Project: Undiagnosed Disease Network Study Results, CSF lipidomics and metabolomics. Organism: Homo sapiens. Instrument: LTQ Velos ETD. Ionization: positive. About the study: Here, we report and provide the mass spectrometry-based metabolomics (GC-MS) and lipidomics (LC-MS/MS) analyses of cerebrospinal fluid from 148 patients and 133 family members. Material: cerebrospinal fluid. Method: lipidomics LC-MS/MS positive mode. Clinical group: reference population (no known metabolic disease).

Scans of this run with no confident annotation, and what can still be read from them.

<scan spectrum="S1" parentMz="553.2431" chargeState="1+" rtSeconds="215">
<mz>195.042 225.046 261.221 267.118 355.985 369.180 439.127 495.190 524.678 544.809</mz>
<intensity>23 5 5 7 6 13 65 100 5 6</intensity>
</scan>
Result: Unknown.

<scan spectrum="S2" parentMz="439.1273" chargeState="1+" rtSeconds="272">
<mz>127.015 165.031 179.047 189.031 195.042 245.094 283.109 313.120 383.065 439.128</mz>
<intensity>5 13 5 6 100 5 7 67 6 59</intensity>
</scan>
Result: Ranked ion formulas (unconfirmed): C17H29O9P2+, score 0.42; C22H25NaO6P+, score 0.13.

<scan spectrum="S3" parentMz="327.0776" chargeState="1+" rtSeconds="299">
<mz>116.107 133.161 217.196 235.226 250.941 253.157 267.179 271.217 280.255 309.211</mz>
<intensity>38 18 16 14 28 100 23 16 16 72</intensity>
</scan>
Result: Low-mass fragments fit 116.107 C6H14NO+.

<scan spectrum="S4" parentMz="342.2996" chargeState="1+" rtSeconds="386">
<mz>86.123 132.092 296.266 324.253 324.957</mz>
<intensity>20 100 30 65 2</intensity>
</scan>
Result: Composition C20H40NO3+; not identified further. This scan alone may not settle the call. Some main peaks are unassigned, so the spectrum may be mixed.

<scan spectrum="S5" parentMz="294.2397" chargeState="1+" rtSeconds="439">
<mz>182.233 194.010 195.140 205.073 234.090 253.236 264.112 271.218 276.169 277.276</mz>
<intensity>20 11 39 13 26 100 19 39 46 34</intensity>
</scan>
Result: Composition C16H33NNaO2+; not identified further. This ion alone may not settle the call.

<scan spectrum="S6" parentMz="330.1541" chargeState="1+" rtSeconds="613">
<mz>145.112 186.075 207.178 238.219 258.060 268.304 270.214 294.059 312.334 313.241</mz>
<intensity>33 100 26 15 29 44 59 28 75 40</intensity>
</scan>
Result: Ion formula probably C15H24NO7+.

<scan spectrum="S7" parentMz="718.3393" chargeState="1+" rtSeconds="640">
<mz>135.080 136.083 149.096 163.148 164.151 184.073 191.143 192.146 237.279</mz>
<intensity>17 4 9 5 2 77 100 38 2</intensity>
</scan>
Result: Low-mass fragments fit 149.096 C10H13O+, 135.080 C9H11O+.

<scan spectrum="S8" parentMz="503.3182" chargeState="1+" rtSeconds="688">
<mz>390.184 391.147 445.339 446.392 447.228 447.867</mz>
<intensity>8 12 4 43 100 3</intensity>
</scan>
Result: Ion formula probably C30H46O4P+. The selected precursor is its M+2 isotope peak.
